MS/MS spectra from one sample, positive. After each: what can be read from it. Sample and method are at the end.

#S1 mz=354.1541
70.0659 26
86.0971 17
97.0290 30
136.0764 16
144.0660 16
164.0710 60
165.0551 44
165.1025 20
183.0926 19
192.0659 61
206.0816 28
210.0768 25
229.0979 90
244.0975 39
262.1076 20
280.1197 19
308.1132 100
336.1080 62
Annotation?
Losses from the precursor: C2H6O to 308.1132. Fragments with one fitting formula: 144.0660 C6H10NO3+, 136.0764 C8H10NO+, 97.0290 C5H5O2+, 86.0971 C5H12N+, 70.0659 C4H8N+. tR 6.3 min.

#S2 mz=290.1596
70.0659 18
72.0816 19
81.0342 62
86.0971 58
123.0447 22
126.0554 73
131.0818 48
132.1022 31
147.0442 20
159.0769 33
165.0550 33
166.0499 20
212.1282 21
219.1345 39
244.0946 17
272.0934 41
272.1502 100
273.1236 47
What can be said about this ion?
Losses from the precursor: H2O to 272.1502. Formula candidates: C13H24NO6+ 0.89. Top candidate: [M+H]+ of C13H23NO6. If C13H24NO6+: peaks explained: 272.1502 C13H22NO5+, 212.1282 C11H18NO3+, 147.0442 C9H7O2+, 132.1022 C6H14NO2+, 126.0554 C6H8NO2+, 123.0447 C7H7O2+, 86.0971 C5H12N+, 81.0342 C5H5O+, 72.0816 C4H10N+, 70.0659 C4H8N+. tR 6.3 min.

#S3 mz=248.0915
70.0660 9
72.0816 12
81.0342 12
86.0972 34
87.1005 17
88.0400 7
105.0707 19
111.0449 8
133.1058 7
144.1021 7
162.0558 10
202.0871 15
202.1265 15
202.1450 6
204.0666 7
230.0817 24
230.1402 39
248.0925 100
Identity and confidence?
Tentative composition C13H14NO4+. tR 6.3 min.

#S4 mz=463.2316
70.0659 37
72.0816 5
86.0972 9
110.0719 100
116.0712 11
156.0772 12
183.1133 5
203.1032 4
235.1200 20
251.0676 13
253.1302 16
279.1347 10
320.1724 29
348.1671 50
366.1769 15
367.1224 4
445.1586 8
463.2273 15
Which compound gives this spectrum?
Fragments with one fitting formula: 156.0772 C6H10N3O2+, 116.0712 C5H10NO2+, 110.0719 C5H8N3+, 86.0972 C5H12N+, 72.0816 C4H10N+, 70.0659 C4H8N+. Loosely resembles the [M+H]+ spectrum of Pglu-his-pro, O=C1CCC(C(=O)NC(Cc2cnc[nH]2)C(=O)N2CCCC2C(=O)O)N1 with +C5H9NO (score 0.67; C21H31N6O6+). tR 6.2 min.

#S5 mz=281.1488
70.0660 11 C4H8N+
72.0816 4 C4H10N+
86.0972 3 C5H12N+ loss of C9H9NO4
96.0451 6 C5H6NO+ loss of C9H15NO3
110.0608 16 C6H8NO+ loss of C8H13NO3
120.0814 4 C8H10N+ loss of C6H11NO4
150.0554 4 C8H8NO2+ loss of C6H13NO2
203.1184 10 C12H15N2O+ loss of C2H6O3
222.1132 4 C12H16NO3+ loss of C2H5NO
228.1505 4
233.1285 5 C13H17N2O2+ loss of CH4O2
235.1449 4 C13H19N2O2+ loss of CH2O2
245.0788 4
245.1276 5
246.1121 5
263.1384 16
264.1223 11
281.1496 100 precursor
Which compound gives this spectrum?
Tentative composition C14H21N2O4+. tR 6.3 min.

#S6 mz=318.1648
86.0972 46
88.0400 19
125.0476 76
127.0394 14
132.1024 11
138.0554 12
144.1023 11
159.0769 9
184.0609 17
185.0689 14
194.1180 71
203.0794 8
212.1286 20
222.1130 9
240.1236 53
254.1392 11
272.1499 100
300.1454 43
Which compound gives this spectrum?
Fragments with one fitting formula: 159.0769 C6H11N2O3+, 144.1023 C7H14NO2+, 138.0554 C7H8NO2+, 132.1024 C6H14NO2+, 127.0394 C6H7O3+, 88.0400 C3H6NO2+, 86.0972 C5H12N+. tR 6.3 min.

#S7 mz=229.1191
70.0659 100 C4H8N+ loss of C6H9NO4
71.0692 47
72.0815 7 C4H10N+ loss of C6H7NO4
86.0972 13 C5H12N+ loss of C5H5NO4
87.1004 5
116.0711 10 C5H10NO2+ loss of C5H7NO2
117.0746 7
135.0920 62 C8H11N2+ loss of C2H6O4
184.0970 7 C9H14NO3+ loss of CH3NO
184.1162 16
212.1108 4
Best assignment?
Ion C10H17N2O4+, likely [M+H]+ of C10H16N2O4; structure open. Class: Carboxylic acids and derivatives. A better scan would help confirm this. tR 6.3 min.
Structure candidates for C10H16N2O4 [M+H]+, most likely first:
Pyroglutamylvaline, CC(C)C(NC(=O)C1CCC(=O)N1)C(=O)O 20%
Hydroxyprolyl-Proline, O=C(O)C1CCCN1C(=O)C1CC(O)CN1 3%
CC(C)C(N)C(=O)N1C(=O)CCC1C(=O)O 3%
none of these 74%

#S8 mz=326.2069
70.0659 65 C4H8N+
86.0972 18 C5H12N+
112.0398 6 C5H6NO2+
116.0711 11 C5H10NO2+
126.0554 5 C6H8NO2+
175.0870 5 C10H11N2O+ loss of C6H17NO3
176.0906 9
182.0816 15 C9H12NO3+ loss of C7H16N2O
183.1497 38 C10H19N2O+ loss of C6H9NO3
194.1009 5
211.1447 22 C11H19N2O2+ loss of C5H9NO2
213.1239 100 C10H17N2O3+ loss of C6H11NO
214.1272 4
223.1640 5
Which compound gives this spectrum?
[M+H]+ of C16H27N3O4; a weak lead is Ile-Pro-Pro, CCC(C)C(N)C(=O)N1CCCC1C(=O)N1CCCC1C(=O)O or something close to it. Class: Polypeptides. tR 6.3 min.
Structure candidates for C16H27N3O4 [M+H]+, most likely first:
Ile-Pro-Pro, CCC(C)C(N)C(=O)N1CCCC1C(=O)N1CCCC1C(=O)O 54%
Leu-Pro-Pro, CC(C)CC(N)C(=O)N1CCCC1C(=O)N1CCCC1C(=O)O 13%
none of these 33%

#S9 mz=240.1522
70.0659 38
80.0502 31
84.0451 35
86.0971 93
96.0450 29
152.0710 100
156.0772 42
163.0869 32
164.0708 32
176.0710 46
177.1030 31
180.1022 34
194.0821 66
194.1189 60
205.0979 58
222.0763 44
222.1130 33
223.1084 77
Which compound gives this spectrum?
Fragments with one fitting formula: 86.0971 C5H12N+, 80.0502 C5H6N+, 70.0659 C4H8N+. tR 6.3 min.

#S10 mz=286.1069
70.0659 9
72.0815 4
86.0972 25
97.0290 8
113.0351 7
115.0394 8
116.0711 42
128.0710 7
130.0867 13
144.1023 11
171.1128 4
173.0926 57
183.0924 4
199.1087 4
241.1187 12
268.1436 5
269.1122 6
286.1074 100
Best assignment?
Fragments with one fitting formula: 144.1023 C7H14NO2+, 130.0867 C6H12NO2+, 128.0710 C6H10NO2+, 116.0711 C5H10NO2+, 115.0394 C5H7O3+, 113.0351 C4H5N2O2+, 97.0290 C5H5O2+, 86.0972 C5H12N+, 72.0815 C4H10N+, 70.0659 C4H8N+. tR 6.3 min.

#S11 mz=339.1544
70.0659 11 C4H8N+
72.0816 25 C4H10N+
73.0848 6
81.0343 9 C5H5O+
86.0972 7 C5H12N+
177.1026 12 C10H13N2O+ loss of C6H10O5
180.1021 11 C10H14NO2+ loss of C6H9NO4
182.0811 5 C9H12NO3+ loss of C7H11NO3
183.0854 5
183.1132 10 C9H15N2O2+ loss of C7H8O4
194.1180 10 C11H16NO2+ loss of C5H7NO4
195.1132 14 C10H15N2O2+ loss of C6H8O4
208.0831 19 C7H14NO6+ loss of C9H9N
226.1197 9
240.1051 7
249.1244 5 C13H17N2O3+ loss of C3H6O3
321.1472 9
339.1556 100 precursor
Annotation?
Composition C16H23N2O6+; not identified further. A better scan would help confirm this. tR 6.3 min.

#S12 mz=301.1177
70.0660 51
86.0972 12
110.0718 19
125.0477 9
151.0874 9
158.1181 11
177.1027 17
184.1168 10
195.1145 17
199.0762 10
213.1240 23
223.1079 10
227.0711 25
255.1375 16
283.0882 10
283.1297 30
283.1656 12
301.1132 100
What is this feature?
Fragments with one fitting formula: 158.1181 C8H16NO2+, 151.0874 C8H11N2O+, 110.0718 C5H8N3+, 86.0972 C5H12N+, 70.0660 C4H8N+. tR 6.3 min.

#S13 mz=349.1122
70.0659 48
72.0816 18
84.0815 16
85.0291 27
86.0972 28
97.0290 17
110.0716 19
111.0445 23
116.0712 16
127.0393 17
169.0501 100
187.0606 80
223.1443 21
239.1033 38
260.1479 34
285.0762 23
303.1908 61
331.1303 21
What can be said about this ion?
Losses from the precursor: C6H10O5 to 187.0606, C6H12O6 to 169.0501. Fragments with one fitting formula: 127.0393 C6H7O3+, 116.0712 C5H10NO2+, 111.0445 C6H7O2+, 110.0716 C5H8N3+, 97.0290 C5H5O2+, 86.0972 C5H12N+, 85.0291 C4H5O2+, 84.0815 C5H10N+, 72.0816 C4H10N+, 70.0659 C4H8N+. tR 6.2 min.

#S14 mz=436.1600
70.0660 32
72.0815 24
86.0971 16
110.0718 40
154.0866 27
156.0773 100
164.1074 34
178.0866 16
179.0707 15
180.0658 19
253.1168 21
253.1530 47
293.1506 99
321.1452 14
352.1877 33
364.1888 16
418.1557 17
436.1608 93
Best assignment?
Fragments with one fitting formula: 164.1074 C10H14NO+, 156.0773 C6H10N3O2+, 154.0866 C8H12NO2+, 110.0718 C5H8N3+, 86.0971 C5H12N+, 72.0815 C4H10N+, 70.0660 C4H8N+. tR 6.3 min.

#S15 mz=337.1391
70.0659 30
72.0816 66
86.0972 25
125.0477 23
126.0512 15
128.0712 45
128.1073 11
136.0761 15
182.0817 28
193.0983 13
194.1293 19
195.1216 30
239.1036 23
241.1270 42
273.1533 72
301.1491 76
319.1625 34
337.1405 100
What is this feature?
Tentative composition C16H21N2O6+. A better scan would help confirm this. tR 6.3 min.

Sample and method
Source given for the study: cereal vinegar sediment (food)
Mass spectrometer: Q Exactive HF-X
Study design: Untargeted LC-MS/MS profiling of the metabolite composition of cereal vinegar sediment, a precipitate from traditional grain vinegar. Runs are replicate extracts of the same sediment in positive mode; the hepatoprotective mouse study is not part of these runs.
Method: positive mode, HSS T3, Q Exactive HF-X
Extract: 80% methanol
Material: cereal vinegar sediment
Data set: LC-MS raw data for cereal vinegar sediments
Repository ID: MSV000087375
